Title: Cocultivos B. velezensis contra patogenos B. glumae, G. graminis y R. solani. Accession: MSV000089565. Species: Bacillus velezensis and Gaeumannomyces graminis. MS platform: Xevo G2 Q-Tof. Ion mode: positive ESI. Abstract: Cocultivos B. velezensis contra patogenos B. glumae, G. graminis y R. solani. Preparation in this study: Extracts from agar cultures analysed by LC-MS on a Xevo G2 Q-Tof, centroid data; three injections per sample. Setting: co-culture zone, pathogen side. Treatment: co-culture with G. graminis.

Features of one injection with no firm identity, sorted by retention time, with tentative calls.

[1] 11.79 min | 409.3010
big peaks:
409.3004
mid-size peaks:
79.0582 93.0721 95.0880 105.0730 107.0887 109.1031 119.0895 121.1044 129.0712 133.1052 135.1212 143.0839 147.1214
By mass alone: 129.0712 C10H9+. No confident formula. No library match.

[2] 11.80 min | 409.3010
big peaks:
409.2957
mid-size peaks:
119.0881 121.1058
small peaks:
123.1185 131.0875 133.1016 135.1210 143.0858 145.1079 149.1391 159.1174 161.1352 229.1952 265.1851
By mass alone: 159.1174 C12H15+, 143.0858 C11H11+, 133.1016 C10H13+. No confident formula. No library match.

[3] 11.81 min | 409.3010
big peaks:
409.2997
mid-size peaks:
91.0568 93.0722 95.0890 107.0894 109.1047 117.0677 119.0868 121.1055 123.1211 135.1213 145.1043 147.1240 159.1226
By mass alone: 119.0868 C9H11+. No confident formula. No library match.

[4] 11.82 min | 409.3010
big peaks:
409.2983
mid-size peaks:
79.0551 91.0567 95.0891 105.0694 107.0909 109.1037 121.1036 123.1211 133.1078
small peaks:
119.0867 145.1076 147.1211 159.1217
By mass alone: 119.0867 C9H11+, 79.0551 C6H7+. No confident formula. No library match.

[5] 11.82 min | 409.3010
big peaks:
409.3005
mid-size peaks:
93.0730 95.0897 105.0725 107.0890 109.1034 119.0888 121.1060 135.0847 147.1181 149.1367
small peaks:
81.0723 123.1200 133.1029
By mass alone: 147.1181 C11H15+, 133.1029 C10H13+. No confident formula. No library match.

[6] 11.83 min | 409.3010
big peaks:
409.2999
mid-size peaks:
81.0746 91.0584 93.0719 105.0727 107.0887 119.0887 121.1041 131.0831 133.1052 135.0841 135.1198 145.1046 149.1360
No confident formula. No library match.

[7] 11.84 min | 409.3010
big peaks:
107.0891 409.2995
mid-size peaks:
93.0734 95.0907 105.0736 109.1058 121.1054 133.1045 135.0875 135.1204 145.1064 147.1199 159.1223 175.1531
No confident formula. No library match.

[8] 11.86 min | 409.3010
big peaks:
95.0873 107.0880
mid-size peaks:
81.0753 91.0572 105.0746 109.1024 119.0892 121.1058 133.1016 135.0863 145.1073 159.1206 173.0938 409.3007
By mass alone: 133.1016 C10H13+, 109.1024 C8H13+. No confident formula. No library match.

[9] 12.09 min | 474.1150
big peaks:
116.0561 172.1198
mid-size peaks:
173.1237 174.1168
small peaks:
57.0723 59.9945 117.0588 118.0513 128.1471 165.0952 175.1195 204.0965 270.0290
By mass alone: 172.1198 C6H14N5O+, 118.0513 C4H8NO3+. No confident formula. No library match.

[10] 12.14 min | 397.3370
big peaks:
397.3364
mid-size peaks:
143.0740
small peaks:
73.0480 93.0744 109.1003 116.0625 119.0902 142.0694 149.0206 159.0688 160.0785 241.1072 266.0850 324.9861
No confident formula. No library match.

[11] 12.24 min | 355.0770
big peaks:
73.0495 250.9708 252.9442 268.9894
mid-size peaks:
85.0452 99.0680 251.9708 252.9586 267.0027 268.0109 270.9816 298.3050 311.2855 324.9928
Reads as inorganic or metal-containing ion. A better scan would help confirm this. (p = 0.78)

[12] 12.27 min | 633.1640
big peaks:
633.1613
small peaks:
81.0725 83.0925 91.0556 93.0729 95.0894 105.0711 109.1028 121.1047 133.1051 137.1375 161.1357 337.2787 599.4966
By mass alone: 105.0711 C8H9+, 91.0556 C7H7+. No confident formula. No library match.

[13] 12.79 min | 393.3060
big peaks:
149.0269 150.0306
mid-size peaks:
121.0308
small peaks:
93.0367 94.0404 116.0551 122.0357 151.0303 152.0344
By mass alone: 150.0306 C6H4N3O2+, 122.0357 C5H4N3O+. No confident formula. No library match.

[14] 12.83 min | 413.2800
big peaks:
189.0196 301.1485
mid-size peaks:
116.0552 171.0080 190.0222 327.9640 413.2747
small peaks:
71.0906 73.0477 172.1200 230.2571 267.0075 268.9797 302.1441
By mass alone: 172.1200 C6H14N5O+. No confident formula. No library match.

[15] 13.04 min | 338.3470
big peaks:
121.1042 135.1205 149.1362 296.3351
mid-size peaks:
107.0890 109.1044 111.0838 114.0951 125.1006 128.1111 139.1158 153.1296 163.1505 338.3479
Tentative composition C22H44NO+. Some main peaks are unassigned, so the spectrum may be mixed.

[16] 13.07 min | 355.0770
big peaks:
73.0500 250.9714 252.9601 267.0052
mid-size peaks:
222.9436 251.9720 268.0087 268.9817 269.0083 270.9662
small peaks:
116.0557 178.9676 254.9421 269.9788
Reads as inorganic or metal-containing ion. (p = 0.80)

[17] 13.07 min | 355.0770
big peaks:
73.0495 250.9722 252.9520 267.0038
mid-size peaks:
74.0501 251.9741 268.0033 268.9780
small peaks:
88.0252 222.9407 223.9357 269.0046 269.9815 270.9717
Reads as inorganic or metal-containing ion. (p = 0.80)

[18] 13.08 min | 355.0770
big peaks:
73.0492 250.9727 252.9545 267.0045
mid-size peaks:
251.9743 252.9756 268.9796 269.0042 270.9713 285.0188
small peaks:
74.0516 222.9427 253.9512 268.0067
Reads as inorganic or metal-containing ion. (p = 0.80)

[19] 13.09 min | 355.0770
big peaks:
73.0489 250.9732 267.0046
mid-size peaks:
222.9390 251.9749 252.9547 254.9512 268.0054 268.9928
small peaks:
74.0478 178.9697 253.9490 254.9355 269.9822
Reads as inorganic or metal-containing ion. (p = 0.80)

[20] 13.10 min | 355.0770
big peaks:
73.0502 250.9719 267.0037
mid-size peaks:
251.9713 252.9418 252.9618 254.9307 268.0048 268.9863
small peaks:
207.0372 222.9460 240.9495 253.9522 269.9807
Reads as inorganic or metal-containing ion. (p = 0.80)

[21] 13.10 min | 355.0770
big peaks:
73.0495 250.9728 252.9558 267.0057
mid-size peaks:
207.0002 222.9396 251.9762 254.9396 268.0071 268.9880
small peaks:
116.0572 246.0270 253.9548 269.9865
Reads as inorganic or metal-containing ion. (p = 0.80)

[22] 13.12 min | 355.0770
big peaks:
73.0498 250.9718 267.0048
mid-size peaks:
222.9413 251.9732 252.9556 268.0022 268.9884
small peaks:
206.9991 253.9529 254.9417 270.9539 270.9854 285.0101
Reads as inorganic or metal-containing ion. (p = 0.80)

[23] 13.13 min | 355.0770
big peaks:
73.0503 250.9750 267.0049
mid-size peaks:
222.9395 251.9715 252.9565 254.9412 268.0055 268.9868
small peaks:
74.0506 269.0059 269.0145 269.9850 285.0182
Reads as inorganic or metal-containing ion. (p = 0.80)

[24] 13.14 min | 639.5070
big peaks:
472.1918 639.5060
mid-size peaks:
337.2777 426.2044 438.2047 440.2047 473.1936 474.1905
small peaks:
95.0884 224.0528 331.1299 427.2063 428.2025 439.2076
Tentative composition C41H67O5+. A better scan would help confirm this. Some main peaks are unassigned, so the spectrum may be mixed.

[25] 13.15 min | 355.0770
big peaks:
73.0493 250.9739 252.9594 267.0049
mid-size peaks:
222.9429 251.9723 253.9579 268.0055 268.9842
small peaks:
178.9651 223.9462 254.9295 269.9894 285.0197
Reads as inorganic or metal-containing ion. (p = 0.80)

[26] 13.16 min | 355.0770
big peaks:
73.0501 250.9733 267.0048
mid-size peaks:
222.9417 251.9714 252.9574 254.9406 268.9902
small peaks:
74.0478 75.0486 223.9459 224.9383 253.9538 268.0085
Reads as inorganic or metal-containing ion. (p = 0.80)

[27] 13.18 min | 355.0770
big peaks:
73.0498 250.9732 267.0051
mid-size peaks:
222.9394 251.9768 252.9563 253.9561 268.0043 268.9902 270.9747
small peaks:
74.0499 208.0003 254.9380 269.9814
Reads as inorganic or metal-containing ion. (p = 0.80)

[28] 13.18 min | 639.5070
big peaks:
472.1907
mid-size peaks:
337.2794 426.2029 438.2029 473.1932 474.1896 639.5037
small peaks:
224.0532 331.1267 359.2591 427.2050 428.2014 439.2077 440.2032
Tentative composition C41H67O5+. A better scan would help confirm this. Some main peaks are unassigned, so the spectrum may be mixed.

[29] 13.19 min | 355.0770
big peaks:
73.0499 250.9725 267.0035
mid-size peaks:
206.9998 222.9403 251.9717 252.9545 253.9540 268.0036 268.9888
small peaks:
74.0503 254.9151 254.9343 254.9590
Reads as inorganic or metal-containing ion. (p = 0.80)
